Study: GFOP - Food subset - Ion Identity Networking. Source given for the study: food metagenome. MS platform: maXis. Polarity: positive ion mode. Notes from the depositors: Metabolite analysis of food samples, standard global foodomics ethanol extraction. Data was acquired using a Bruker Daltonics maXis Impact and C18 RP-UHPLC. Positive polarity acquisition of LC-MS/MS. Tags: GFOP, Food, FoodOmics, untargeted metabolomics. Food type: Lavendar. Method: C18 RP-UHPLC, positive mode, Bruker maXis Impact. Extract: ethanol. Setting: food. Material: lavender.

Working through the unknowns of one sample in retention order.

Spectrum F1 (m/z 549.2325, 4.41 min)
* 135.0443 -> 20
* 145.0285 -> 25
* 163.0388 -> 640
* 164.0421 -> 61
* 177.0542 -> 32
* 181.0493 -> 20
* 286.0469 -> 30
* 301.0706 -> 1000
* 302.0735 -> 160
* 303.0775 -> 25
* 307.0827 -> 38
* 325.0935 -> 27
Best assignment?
Ion C28H37O11+, likely [M+H]+ of C28H36O11; structure open.
Assigned peaks: 163.0388 C9H7O3+; 301.0706 C16H13O6+
Candidates for C28H36O11 [M+H]+, with the chance of each: CC(=O)C=CC1=C(C)C(O)C(OC2OC(COC(=O)C=Cc3ccc(O)c(O)c3)C(O)C(O)C2O)CC1(C)C: 0.39; CC1=CC(=O)CC(C)(C)C1(O)C=CC(C)OC1OC(COC(=O)C=Cc2ccc(O)c(O)c2)C(O)C(O)C1O: 0.24; not listed: 0.37

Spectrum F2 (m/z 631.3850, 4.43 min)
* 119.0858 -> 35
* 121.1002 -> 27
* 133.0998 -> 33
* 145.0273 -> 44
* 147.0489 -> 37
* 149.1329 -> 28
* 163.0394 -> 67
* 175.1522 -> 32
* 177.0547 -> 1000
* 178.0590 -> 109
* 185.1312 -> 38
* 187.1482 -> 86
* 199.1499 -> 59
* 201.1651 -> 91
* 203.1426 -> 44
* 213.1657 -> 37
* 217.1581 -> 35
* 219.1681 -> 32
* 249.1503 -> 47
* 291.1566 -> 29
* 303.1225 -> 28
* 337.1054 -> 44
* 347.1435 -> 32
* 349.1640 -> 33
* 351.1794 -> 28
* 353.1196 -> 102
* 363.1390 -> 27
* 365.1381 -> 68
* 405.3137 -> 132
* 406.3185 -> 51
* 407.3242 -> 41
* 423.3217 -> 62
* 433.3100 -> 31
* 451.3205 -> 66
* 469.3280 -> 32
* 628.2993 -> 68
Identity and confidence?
Ion formula probably C36H55O9+.
Assigned peaks: 163.0394 C9H7O3+; 177.0547 C10H9O3+; 187.1482 C14H19+; 203.1426 C14H19O+; 451.3205 C30H43O3+

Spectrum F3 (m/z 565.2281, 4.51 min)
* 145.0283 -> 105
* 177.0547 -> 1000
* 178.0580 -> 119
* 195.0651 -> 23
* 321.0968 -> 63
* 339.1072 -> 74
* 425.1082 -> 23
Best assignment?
Ion C28H37O12+, likely [M+H]+ of C28H36O12; structure open.
Assigned peaks: 145.0283 C9H5O2+; 177.0547 C10H9O3+; 321.0968 C16H17O7+; 339.1072 C16H19O8+
Candidates for C28H36O12 [M+H]+, with the chance of each: COc1cc(C=CC(=O)OCC2OC(OCCC=CCC3C(=O)CCC3CC(=O)O)C(O)C(O)C2O)ccc1O: 0.48; not listed: 0.52

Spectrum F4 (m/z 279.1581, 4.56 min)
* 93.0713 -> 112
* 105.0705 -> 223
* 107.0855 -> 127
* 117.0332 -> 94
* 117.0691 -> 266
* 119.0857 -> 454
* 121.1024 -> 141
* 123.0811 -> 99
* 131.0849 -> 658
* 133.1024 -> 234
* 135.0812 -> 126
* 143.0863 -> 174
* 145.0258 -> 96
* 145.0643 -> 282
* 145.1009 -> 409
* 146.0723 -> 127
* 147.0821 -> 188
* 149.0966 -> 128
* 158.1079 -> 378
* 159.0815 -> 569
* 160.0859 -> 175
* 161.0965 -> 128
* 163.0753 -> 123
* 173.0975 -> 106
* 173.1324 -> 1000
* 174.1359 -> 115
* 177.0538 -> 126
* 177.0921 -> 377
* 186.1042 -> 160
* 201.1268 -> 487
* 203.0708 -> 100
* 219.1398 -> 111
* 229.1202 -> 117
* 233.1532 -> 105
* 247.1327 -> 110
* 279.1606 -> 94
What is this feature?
Ion C16H23O4+, likely [M+H]+ of C16H22O4; structure open. A better scan would help confirm this.
Assigned peaks: 105.0705 C8H9+; 107.0855 C8H11+; 117.0332 C8H5O+; 117.0691 C9H9+; 119.0857 C9H11+; 123.0811 C8H11O+; 131.0849 C10H11+; 135.0812 C9H11O+; 143.0863 C11H11+; 145.0643 C10H9O+; 145.1009 C11H13+; 146.0723 C10H10O+•; 149.0966 C10H13O+; 161.0965 C11H13O+; 163.0753 C10H11O2+; 173.1324 C13H17+; 177.0538 C10H9O3+; 186.1042 C13H14O+•; 201.1268 C14H17O+; 233.1532 C15H21O2+; 247.1327 C15H19O3+; 279.1606 C16H23O4+ precursor

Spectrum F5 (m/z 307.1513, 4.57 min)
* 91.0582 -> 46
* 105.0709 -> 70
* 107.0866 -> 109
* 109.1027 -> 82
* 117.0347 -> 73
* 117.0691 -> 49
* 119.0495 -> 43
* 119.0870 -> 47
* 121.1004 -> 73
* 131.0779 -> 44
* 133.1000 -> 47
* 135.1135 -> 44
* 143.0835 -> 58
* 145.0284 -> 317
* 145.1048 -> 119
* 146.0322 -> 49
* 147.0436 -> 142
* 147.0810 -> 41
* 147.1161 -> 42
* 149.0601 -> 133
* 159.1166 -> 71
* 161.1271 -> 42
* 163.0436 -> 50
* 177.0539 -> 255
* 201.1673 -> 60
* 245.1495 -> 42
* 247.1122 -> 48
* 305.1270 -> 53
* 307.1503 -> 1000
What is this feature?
Ion formula probably C15H24NaO5+.

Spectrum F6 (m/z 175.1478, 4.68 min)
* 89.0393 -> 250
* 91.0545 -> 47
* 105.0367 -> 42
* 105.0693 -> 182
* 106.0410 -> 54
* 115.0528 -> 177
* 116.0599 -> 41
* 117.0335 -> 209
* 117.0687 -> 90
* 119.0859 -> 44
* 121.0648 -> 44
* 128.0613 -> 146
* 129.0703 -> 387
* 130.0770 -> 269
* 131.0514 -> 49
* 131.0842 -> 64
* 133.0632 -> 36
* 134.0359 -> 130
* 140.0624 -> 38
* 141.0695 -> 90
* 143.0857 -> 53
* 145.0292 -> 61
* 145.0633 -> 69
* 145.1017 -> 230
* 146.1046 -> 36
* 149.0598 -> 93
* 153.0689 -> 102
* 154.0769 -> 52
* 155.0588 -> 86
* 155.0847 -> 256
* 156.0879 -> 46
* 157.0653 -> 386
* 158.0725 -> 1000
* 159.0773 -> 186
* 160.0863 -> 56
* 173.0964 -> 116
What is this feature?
Unassigned.

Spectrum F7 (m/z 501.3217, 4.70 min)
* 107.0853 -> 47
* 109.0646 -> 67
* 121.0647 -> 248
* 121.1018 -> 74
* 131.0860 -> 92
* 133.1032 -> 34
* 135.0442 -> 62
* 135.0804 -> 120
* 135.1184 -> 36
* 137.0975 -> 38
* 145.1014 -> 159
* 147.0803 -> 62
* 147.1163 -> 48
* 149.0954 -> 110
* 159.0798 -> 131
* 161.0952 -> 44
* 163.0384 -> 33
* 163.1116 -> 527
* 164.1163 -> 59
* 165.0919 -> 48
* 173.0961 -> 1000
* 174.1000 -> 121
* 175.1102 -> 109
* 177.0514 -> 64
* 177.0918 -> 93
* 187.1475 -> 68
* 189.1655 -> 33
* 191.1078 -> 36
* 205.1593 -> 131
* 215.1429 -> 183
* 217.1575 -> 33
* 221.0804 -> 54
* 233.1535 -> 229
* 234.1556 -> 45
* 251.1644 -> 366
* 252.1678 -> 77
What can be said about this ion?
Ion formula probably C30H45O6+.
Assigned peaks: 107.0853 C8H11+; 109.0646 C7H9O+; 121.0647 C8H9O+; 121.1018 C9H13+; 131.0860 C10H11+; 135.0442 C8H7O2+; 135.0804 C9H11O+; 145.1014 C11H13+; 147.0803 C10H11O+; 147.1163 C11H15+; 149.0954 C10H13O+; 159.0798 C11H11O+; 161.0952 C11H13O+; 163.1116 C11H15O+; 165.0919 C10H13O2+; 173.0961 C12H13O+; 177.0918 C11H13O2+; 187.1475 C14H19+; 205.1593 C14H21O+; 215.1429 C15H19O+; 221.0804 C12H13O4+; 233.1535 C15H21O2+; 251.1644 C15H23O3+

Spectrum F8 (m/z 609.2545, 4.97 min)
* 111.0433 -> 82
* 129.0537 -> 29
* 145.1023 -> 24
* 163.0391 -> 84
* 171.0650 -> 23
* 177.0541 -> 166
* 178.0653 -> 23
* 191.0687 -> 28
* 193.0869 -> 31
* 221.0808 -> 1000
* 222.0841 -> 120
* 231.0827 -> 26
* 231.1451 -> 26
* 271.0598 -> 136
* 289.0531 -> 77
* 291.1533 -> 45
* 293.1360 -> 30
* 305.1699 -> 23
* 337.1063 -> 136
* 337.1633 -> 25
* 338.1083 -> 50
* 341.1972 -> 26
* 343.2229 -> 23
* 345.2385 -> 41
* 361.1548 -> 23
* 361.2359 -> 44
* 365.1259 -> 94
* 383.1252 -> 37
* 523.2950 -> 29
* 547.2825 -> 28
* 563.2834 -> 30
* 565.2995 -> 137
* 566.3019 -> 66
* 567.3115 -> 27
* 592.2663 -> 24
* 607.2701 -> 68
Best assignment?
Ion formula probably C30H41O13+.
Assigned peaks: 111.0433 C6H7O2+; 163.0391 C9H7O3+; 177.0541 C10H9O3+; 221.0808 C12H13O4+; 271.0598 C15H11O5+

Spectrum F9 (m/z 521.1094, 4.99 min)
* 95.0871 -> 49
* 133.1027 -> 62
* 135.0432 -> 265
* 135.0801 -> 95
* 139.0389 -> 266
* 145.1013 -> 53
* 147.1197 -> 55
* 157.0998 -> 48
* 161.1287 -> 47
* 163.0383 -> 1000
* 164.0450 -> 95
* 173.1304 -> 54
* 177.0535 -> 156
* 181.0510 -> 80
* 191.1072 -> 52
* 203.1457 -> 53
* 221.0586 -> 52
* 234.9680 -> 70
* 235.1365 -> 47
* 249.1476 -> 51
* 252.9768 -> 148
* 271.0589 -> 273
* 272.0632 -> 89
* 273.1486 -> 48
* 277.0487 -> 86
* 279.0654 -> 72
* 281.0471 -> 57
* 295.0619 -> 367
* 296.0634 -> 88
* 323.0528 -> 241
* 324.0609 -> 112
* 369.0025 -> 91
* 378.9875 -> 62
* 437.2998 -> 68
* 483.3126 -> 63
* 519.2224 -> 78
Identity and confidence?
Fragments with one fitting formula: 164.0450 C7H6N3O2+, 145.1013 C11H13+, 139.0389 C7H7O3+, 135.0801 C9H11O+.

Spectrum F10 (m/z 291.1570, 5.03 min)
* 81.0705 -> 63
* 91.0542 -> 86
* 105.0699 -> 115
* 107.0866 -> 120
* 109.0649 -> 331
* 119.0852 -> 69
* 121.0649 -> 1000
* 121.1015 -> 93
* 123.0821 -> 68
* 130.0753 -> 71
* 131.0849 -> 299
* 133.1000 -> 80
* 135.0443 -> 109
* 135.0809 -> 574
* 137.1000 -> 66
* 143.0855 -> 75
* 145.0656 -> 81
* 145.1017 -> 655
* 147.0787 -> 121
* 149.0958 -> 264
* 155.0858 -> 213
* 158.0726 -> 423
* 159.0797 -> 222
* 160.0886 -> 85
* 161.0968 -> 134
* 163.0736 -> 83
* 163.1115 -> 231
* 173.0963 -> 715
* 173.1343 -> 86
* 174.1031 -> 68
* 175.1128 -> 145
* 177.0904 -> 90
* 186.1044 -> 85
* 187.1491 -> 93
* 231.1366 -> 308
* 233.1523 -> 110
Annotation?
Ion formula probably C15H24NaO4+.
Assigned peaks: 81.0705 C6H9+; 91.0542 C7H7+; 105.0699 C8H9+; 109.0649 C7H9O+; 119.0852 C9H11+; 121.0649 C8H9O+; 121.1015 C9H13+; 131.0849 C10H11+; 135.0443 C8H7O2+; 135.0809 C9H11O+; 143.0855 C11H11+; 145.0656 C10H9O+; 145.1017 C11H13+; 147.0787 C8H12NaO+; 149.0958 C10H13O+; 155.0858 C12H11+; 158.0726 C11H10O+•; 159.0797 C11H11O+; 161.0968 C11H13O+; 163.0736 C8H12NaO2+; 163.1115 C11H15O+; 173.0963 C12H13O+; 175.1128 C12H15O+; 177.0904 C11H13O2+; 187.1491 C14H19+; 231.1366 C13H20NaO2+

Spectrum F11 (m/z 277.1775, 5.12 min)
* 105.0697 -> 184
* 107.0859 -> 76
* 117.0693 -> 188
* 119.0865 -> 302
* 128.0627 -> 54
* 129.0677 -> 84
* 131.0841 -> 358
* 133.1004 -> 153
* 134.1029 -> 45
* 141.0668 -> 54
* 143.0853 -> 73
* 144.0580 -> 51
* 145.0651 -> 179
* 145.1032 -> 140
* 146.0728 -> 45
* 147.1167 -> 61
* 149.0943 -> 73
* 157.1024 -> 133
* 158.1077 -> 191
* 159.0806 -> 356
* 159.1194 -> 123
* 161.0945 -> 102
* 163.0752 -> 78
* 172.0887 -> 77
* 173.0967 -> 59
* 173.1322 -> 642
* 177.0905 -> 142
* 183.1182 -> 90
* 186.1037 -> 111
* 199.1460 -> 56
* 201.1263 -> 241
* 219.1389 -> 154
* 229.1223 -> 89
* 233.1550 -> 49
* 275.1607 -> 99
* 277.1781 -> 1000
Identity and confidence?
Ion formula probably C15H26NaO3+.
Assigned peaks: 105.0697 C8H9+; 107.0859 C8H11+; 117.0693 C9H9+; 119.0865 C9H11+; 133.1004 C10H13+; 143.0853 C11H11+; 147.1167 C11H15+; 149.0943 C8H14NaO+; 161.0945 C9H14NaO+; 173.1322 C13H17+; 277.1781 C15H26NaO3+ precursor

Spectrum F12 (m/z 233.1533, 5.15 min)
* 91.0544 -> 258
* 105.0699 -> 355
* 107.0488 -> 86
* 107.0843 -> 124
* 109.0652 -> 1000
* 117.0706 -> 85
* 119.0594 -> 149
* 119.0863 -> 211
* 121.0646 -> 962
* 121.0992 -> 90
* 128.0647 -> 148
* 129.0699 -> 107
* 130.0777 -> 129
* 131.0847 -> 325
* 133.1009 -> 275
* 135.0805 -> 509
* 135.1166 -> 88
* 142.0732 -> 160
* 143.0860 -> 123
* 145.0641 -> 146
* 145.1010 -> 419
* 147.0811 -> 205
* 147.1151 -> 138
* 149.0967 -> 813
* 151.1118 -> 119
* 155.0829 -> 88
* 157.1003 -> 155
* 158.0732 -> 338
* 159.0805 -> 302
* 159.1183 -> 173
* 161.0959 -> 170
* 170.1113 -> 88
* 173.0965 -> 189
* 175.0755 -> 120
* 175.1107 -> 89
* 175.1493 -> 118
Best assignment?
Ion C15H21O2+, likely [M+H]+ of C15H20O2; structure open.
Assigned peaks: 91.0544 C7H7+; 105.0699 C8H9+; 107.0488 C7H7O+; 109.0652 C7H9O+; 117.0706 C9H9+; 119.0863 C9H11+; 121.0646 C8H9O+; 129.0699 C10H9+; 130.0777 C10H10+•; 131.0847 C10H11+; 133.1009 C10H13+; 135.0805 C9H11O+; 135.1166 C10H15+; 143.0860 C11H11+; 145.0641 C10H9O+; 145.1010 C11H13+; 147.0811 C10H11O+; 149.0967 C10H13O+; 151.1118 C10H15O+; 157.1003 C12H13+; 158.0732 C11H10O+•; 159.0805 C11H11O+; 161.0959 C11H13O+; 173.0965 C12H13O+; 175.0755 C11H11O2+

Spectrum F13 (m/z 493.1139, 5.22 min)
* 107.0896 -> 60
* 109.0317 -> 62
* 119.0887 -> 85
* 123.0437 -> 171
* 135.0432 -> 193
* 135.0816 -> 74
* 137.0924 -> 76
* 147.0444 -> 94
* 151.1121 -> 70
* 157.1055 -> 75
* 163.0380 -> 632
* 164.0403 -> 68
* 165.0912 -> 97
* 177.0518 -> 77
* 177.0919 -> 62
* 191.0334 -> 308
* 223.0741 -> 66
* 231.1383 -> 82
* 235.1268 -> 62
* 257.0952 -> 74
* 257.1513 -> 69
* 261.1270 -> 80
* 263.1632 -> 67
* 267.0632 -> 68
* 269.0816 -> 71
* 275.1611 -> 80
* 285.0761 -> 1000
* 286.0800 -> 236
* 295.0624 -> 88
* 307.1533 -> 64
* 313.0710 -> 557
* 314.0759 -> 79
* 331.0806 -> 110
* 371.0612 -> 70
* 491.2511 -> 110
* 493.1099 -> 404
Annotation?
Ion formula probably C26H21O10+.
Assigned peaks: 123.0437 C7H7O2+; 135.0432 C8H7O2+; 147.0444 C9H7O2+; 165.0912 C10H13O2+; 177.0919 C11H13O2+; 191.0334 C10H7O4+; 257.0952 C19H13O+; 261.1270 C19H17O+; 269.0816 C16H13O4+; 285.0761 C16H13O5+; 313.0710 C17H13O6+; 331.0806 C17H15O7+; 493.1099 C26H21O10+ precursor
Candidates for C26H20O10 [M+H]+, with the chance of each: Salvianolic acid C, O=C(C=Cc1ccc(O)c2oc(-c3ccc(O)c(O)c3)cc12)OC(Cc1ccc(O)c(O)c1)C(=O)O: 0.05; O=C(O)C=Cc1ccc(OC2Oc3ccc(C=CC(=O)O)cc3OC2c2ccc(O)c(O)c2)c(O)c1: 0.04; O=C(C=Cc1ccc2c(c1)OC(c1ccc(O)c(O)c1)C(C(=O)O)O2)OC=Cc1ccc(O)c(O)c1: 0.04; O=C(C=Cc1ccc2c(c1)OC(C(=O)O)C(c1ccc(O)c(O)c1)O2)OC=Cc1ccc(O)c(O)c1: 0.03; O=C(O)C=Cc1ccc2c(c1)OC(c1ccc(O)c(O)c1)C(c1cc(O)c(O)cc1C=CC(=O)O)O2: 0.03; not listed: 0.81

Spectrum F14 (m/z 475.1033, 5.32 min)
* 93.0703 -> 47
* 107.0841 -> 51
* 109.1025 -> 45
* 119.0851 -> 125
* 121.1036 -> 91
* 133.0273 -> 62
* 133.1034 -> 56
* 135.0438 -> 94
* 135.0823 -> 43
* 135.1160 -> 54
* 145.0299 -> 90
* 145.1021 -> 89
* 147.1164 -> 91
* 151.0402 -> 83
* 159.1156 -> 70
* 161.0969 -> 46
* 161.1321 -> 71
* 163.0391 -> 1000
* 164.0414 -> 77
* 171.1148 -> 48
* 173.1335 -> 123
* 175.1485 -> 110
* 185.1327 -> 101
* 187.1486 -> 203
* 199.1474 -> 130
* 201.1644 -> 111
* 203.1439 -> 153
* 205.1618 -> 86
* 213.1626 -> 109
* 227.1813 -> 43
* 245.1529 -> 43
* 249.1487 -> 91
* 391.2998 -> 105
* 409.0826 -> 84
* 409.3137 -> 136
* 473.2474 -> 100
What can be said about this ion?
Ion formula probably C26H19O9+. A better scan would help confirm this.

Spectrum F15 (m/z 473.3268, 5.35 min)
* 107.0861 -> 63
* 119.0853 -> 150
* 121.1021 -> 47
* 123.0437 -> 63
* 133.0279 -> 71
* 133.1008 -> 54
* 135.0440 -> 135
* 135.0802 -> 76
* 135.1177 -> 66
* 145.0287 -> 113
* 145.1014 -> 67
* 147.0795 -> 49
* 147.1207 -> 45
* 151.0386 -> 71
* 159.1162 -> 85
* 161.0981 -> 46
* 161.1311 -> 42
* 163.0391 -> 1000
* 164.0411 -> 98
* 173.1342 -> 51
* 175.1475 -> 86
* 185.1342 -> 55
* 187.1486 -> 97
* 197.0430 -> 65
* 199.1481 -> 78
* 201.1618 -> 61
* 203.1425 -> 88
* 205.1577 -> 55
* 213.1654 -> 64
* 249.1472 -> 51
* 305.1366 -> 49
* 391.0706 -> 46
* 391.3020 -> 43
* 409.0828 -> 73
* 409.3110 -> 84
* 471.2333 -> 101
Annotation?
Ion formula probably C29H45O5+.
Assigned peaks: 107.0861 C8H11+; 119.0853 C9H11+; 121.1021 C9H13+; 123.0437 C7H7O2+; 133.0279 C8H5O2+; 133.1008 C10H13+; 135.0440 C8H7O2+; 135.0802 C9H11O+; 135.1177 C10H15+; 145.0287 C9H5O2+; 145.1014 C11H13+; 147.0795 C10H11O+; 151.0386 C8H7O3+; 159.1162 C12H15+; 163.0391 C9H7O3+; 175.1475 C13H19+; 187.1486 C14H19+; 199.1481 C15H19+; 203.1425 C14H19O+; 409.3110 C28H41O2+

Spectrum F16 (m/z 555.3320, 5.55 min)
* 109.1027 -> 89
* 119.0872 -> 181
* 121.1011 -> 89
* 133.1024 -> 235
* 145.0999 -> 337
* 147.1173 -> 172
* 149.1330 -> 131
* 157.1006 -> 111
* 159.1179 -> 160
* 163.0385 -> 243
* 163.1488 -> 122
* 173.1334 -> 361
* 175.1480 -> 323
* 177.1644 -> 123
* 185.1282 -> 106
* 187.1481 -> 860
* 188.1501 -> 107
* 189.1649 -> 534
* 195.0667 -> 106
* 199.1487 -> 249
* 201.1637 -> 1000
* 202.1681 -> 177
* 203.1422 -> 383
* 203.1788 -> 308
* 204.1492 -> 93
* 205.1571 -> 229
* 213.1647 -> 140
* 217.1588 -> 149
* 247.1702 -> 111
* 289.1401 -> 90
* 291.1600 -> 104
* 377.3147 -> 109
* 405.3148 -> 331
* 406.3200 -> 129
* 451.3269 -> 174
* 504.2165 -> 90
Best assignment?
Ion formula probably C33H47O7+.
Assigned peaks: 121.1011 C9H13+; 147.1173 C11H15+; 149.1330 C11H17+; 157.1006 C12H13+; 163.0385 C9H7O3+; 163.1488 C12H19+; 173.1334 C13H17+; 175.1480 C13H19+; 177.1644 C13H21+; 187.1481 C14H19+; 199.1487 C15H19+; 201.1637 C15H21+; 203.1422 C14H19O+; 203.1788 C15H23+; 213.1647 C16H21+; 217.1588 C15H21O+; 247.1702 C16H23O2+; 291.1600 C17H23O4+; 405.3148 C29H41O+
